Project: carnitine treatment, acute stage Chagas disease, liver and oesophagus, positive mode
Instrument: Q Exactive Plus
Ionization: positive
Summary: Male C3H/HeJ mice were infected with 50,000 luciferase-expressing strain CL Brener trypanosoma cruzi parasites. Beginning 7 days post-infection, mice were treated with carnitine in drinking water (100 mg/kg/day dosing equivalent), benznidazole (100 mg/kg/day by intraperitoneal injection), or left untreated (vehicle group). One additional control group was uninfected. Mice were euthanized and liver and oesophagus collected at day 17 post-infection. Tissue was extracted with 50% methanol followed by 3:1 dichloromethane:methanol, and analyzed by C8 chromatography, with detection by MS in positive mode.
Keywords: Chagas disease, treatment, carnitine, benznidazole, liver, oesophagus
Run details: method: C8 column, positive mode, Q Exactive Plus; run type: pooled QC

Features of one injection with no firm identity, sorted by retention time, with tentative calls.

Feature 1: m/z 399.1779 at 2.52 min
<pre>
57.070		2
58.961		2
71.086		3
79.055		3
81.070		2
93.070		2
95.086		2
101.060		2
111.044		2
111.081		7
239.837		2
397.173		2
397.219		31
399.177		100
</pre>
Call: Ion formula probably C21H28NaO6+. Another ion of the same compound would help confirm this.

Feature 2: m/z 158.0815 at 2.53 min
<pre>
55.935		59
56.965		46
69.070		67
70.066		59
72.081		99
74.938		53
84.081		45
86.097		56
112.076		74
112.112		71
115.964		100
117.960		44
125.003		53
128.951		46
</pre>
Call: Likely formula C7H11NO3 ([M+H]+, ion C7H12NO3+). Confidence 0.80.
Fragment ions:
  112.076 C6H10NO+
  86.097 C5H12N+
  84.081 C5H10N+
  72.081 C4H10N+
  70.066 C4H8N+
  69.070 C5H9+

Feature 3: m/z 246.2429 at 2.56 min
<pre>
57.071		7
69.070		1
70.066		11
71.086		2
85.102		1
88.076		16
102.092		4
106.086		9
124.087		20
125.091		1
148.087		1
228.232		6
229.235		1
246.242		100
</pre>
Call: Composition C14H32NO2+; not identified further. Likely class: Fatty Acyls. Confidence 1.00.
Fragment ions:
  246.242 C14H32NO2+ precursor
  228.232 C14H30NO+
  85.102 C6H13+
  71.086 C5H11+
  69.070 C5H9+
  57.071 C4H9+

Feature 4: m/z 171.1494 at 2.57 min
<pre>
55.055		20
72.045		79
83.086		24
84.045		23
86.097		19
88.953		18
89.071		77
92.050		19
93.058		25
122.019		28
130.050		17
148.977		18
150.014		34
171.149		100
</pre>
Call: [M+H]+ of C9H18N2O; best candidate, uncertain: 3-Cyclohexyl-1,1-dimethylurea, CN(C)C(=O)NC1CCCCC1. Confidence 0.60.
Possible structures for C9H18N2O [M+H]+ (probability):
  0.60 3-Cyclohexyl-1,1-dimethylurea, CN(C)C(=O)NC1CCCCC1
  0.40 something else
Fragment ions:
  171.149 C9H19N2O+ precursor
  93.058 C6H7N+•
  92.050 C6H6N+
  89.071 C3H9N2O+
  86.097 C5H12N+
  84.045 C4H6NO+
  83.086 C6H11+
  72.045 C3H6NO+
  55.055 C4H7+

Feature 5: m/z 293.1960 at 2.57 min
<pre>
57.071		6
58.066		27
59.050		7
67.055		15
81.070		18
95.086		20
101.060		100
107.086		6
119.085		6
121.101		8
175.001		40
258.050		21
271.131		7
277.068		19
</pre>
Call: Likely formula C14H28O6 ([M+H]+, ion C14H29O6+). Confidence 0.77.
Fragment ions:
  121.101 C9H13+
  119.085 C9H11+
  107.086 C8H11+
  101.060 C5H9O2+
  95.086 C7H11+
  81.070 C6H9+
  67.055 C5H7+
  59.050 C3H7O+
  57.071 C4H9+

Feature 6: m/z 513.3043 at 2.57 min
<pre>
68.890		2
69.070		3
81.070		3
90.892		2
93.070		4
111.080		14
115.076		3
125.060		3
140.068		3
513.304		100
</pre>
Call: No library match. Formula candidates: C27H45O9+, score 0.21. By mass alone: 115.076 C6H11O2+, 111.080 C7H11O+, 93.070 C7H9+, 81.070 C6H9+, 69.070 C5H9+.

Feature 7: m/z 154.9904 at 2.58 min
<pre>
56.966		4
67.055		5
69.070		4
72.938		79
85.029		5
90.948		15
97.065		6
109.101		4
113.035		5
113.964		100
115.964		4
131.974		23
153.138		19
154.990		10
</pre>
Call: Reads as iron adduct ion (FeC4H7N2O+). Confidence 0.94.

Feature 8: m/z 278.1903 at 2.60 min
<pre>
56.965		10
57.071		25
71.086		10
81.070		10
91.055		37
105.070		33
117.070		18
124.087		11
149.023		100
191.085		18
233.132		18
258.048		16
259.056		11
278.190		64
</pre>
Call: Composition C20H24N+; not identified further. Confidence 1.00.
Fragment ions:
  278.190 C20H24N+ precursor
  233.132 C18H17+
  191.085 C15H11+
  117.070 C9H9+
  105.070 C8H9+
  91.055 C7H7+
  81.070 C6H9+
  71.086 C5H11+
  57.071 C4H9+

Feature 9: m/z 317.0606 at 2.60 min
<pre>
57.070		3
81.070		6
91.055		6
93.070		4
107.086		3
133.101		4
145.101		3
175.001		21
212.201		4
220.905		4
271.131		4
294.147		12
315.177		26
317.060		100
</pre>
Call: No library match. Formula: undetermined. By mass alone: 107.086 C8H11+, 93.070 C7H9+, 91.055 C7H7+, 81.070 C6H9+, 57.070 C4H9+.

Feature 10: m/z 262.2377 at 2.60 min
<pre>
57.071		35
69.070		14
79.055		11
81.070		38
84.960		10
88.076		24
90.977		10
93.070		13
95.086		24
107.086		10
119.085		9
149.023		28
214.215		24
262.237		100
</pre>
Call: Ion formula probably C14H32NO3+. Confidence 0.78.
Fragment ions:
  262.237 C14H32NO3+ precursor
  119.085 C9H11+
  107.086 C8H11+
  95.086 C7H11+
  93.070 C7H9+
  81.070 C6H9+
  79.055 C6H7+
  69.070 C5H9+
  57.071 C4H9+

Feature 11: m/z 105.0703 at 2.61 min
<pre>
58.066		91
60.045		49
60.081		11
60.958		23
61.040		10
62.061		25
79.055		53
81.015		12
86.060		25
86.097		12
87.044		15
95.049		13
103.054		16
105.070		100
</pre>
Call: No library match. Formula: undetermined. By mass alone: 103.054 C8H7+, 79.055 C6H7+.

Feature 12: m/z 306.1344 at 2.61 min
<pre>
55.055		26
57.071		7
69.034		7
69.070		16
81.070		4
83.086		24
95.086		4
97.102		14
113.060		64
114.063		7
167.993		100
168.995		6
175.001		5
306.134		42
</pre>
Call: Ion formula probably C16H20NO5+. Another ion of the same compound would help confirm this. Confidence 0.70.
Fragment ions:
  306.134 C16H20NO5+ precursor
  113.060 C6H9O2+
  97.102 C7H13+
  95.086 C7H11+
  83.086 C6H11+
  81.070 C6H9+
  69.070 C5H9+
  69.034 C4H5O+
  57.071 C4H9+
  55.055 C4H7+

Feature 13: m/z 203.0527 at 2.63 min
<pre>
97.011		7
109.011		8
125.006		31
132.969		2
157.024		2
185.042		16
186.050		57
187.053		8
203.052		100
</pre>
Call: [M+H]+ of C12H10OS; best candidate, uncertain: Diphenylsulfoxide, [O-][S+](c1ccccc1)c1ccccc1. Confidence 0.64.
Possible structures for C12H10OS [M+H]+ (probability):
  0.64 Diphenylsulfoxide, [O-][S+](c1ccccc1)c1ccccc1
  0.36 something else
Fragment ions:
  203.052 C12H11OS+ precursor
  186.050 C12H10S+•
  185.042 C12H9S+
  125.006 C6H5OS+
  109.011 C6H5S+
  97.011 C5H5S+

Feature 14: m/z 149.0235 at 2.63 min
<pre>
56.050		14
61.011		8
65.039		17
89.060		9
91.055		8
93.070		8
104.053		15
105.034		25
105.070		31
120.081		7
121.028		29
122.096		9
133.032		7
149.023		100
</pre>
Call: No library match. Formula: undetermined. Precursor loses CO to 121.028, CO2 to 105.034. By mass alone: 65.039 C5H5+.

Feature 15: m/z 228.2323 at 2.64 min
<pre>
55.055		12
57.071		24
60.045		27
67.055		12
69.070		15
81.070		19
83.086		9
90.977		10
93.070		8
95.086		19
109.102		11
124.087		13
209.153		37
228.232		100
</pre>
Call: Likely formula C14H29NO ([M+H]+, ion C14H30NO+). Confidence 0.77.
Fragment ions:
  228.232 C14H30NO+ precursor
  109.102 C8H13+
  95.086 C7H11+
  93.070 C7H9+
  83.086 C6H11+
  81.070 C6H9+
  69.070 C5H9+
  67.055 C5H7+
  60.045 C2H6NO+
  57.071 C4H9+
  55.055 C4H7+

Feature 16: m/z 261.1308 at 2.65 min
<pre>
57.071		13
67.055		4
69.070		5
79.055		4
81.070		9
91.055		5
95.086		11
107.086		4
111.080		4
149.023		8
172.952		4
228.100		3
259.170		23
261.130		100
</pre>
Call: Ion formula probably C10H22NaO6+. Another ion of the same compound would help confirm this. Confidence 0.83.
Fragment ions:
  261.130 C10H22NaO6+ precursor
  111.080 C7H11O+
  107.086 C8H11+
  95.086 C7H11+
  91.055 C7H7+
  81.070 C6H9+
  79.055 C6H7+
  69.070 C5H9+
  67.055 C5H7+
  57.071 C4H9+

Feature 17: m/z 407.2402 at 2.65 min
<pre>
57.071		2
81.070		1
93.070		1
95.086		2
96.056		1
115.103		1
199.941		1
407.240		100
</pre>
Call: Ion formula probably C21H36NaO6+. Confidence 0.52.
Fragment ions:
  407.240 C21H36NaO6+ precursor
  95.086 C7H11+
  93.070 C7H9+
  81.070 C6H9+
  57.071 C4H9+

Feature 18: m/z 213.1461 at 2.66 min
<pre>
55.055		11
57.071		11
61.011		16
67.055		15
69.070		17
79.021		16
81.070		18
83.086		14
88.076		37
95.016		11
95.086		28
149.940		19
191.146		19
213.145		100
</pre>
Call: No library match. Formula: undetermined. By mass alone: 57.071 C4H9+.

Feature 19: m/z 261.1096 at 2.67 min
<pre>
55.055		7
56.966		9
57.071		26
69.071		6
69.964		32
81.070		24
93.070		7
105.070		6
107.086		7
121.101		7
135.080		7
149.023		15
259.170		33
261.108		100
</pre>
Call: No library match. Formula: undetermined. By mass alone: 135.080 C9H11O+, 121.101 C9H13+, 107.086 C8H11+, 105.070 C8H9+, 93.070 C7H9+, 81.070 C6H9+, 69.071 C5H9+, 57.071 C4H9+, 55.055 C4H7+.

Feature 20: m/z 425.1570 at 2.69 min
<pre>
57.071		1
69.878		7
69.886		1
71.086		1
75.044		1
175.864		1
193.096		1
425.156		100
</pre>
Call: Ion formula probably C22H26NaO7+. A better scan would help confirm this.

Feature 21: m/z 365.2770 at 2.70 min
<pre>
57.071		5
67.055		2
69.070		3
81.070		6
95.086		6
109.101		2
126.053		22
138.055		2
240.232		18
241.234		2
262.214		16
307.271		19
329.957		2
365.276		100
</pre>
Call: [M+Na]+ of C19H38N2O3; probably Lauramidopropyl betaine, CCCCCCCCCCCC(=O)NCCC[N+](C)(C)CC(=O)[O-] or a near isomer. Confidence 0.89.
Possible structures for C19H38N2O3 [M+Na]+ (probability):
  0.89 Lauramidopropyl betaine, CCCCCCCCCCCC(=O)NCCC[N+](C)(C)CC(=O)[O-]
  0.11 something else
Fragment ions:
  365.276 C19H38N2NaO3+ precursor
  307.271 C17H36N2NaO+
  262.214 C15H29NNaO+
  240.232 C15H30NO+
  138.055 C7H8NO2+
  126.053 C4H9NNaO2+
  109.101 C8H13+
  95.086 C7H11+
  81.070 C6H9+
  69.070 C5H9+
  67.055 C5H7+
  57.071 C4H9+

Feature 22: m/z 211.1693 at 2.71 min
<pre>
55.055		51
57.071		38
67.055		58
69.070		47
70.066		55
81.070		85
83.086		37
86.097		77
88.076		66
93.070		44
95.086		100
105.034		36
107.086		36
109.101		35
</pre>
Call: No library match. Formula: undetermined. By mass alone: 109.101 C8H13+, 107.086 C8H11+, 95.086 C7H11+, 93.070 C7H9+, 83.086 C6H11+, 81.070 C6H9+, 69.070 C5H9+, 67.055 C5H7+, 57.071 C4H9+, 55.055 C4H7+.

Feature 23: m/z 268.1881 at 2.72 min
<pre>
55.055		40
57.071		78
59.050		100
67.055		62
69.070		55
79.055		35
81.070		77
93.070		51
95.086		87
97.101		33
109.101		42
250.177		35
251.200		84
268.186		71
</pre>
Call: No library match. Formula: undetermined. Precursor loses H2O to 250.177. By mass alone: 97.101 C7H13+, 69.070 C5H9+, 67.055 C5H7+, 59.050 C3H7O+, 57.071 C4H9+, 55.055 C4H7+.

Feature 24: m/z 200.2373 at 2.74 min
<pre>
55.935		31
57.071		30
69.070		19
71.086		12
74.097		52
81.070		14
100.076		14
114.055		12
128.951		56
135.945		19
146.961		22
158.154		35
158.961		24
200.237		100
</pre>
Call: Ion formula probably C13H30N+.

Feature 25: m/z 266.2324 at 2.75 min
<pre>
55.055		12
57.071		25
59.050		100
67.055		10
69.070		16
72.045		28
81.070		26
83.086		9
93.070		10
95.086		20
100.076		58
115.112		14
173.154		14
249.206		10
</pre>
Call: Ion formula probably C13H32NO4+. Another ion of the same compound would help confirm this. Confidence 0.82.
Fragment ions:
  249.206 C13H29O4+
  173.154 C10H21O2+
  115.112 C7H15O+
  95.086 C7H11+
  93.070 C7H9+
  83.086 C6H11+
  81.070 C6H9+
  69.070 C5H9+
  67.055 C5H7+
  59.050 C3H7O+
  57.071 C4H9+
  55.055 C4H7+

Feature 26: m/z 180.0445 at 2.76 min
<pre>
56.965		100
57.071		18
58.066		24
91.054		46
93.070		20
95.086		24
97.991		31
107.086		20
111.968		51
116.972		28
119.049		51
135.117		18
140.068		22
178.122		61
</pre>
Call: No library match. Formula: undetermined. By mass alone: 58.066 C3H8N+, 57.071 C4H9+.

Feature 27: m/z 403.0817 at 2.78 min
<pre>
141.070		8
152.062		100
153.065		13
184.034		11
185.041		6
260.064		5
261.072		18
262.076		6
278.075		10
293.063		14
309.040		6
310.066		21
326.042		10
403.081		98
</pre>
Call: Likely formula C24H18O2S2 ([M+H]+, ion C24H19O2S2+). Confidence 0.74.
Possible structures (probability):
  0.44 1-(benzenesulfinyl)-4-[4-(benzenesulfinyl)phenyl]benzene, O=S(c1ccccc1)c1ccc(-c2ccc(S(=O)c3ccccc3)cc2)cc1 as [M+H]+
  0.04 O=S(c1ccccc1)c1ccc([S+](=O)(c2ccccc2)c2ccccc2)cc1 as [M]+ (in silico)
  0.52 something else
Fragment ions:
  403.081 C24H19O2S2+ precursor
  309.040 C18H13OS2+
  293.063 C18H13O2S+
  278.075 C18H14OS+•
  261.072 C18H13S+
  185.041 C12H9S+
  184.034 C12H8S+•
  152.062 C12H8+•
  141.070 C11H9+

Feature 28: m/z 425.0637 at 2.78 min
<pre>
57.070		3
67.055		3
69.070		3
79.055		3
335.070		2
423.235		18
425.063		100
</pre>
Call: Composition C24H18NaO2S2+; not identified further. Another ion of the same compound would help confirm this.

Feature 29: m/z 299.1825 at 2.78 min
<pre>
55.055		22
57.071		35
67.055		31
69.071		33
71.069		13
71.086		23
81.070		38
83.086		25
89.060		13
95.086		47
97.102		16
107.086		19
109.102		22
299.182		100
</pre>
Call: Ion formula probably C14H28NaO5+. Confidence 0.56.
Fragment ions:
  299.182 C14H28NaO5+ precursor
  109.102 C8H13+
  107.086 C8H11+
  97.102 C7H13+
  95.086 C7H11+
  89.060 C4H9O2+
  83.086 C6H11+
  81.070 C6H9+
  71.086 C5H11+
  69.071 C5H9+
  67.055 C5H7+
  57.071 C4H9+
  55.055 C4H7+
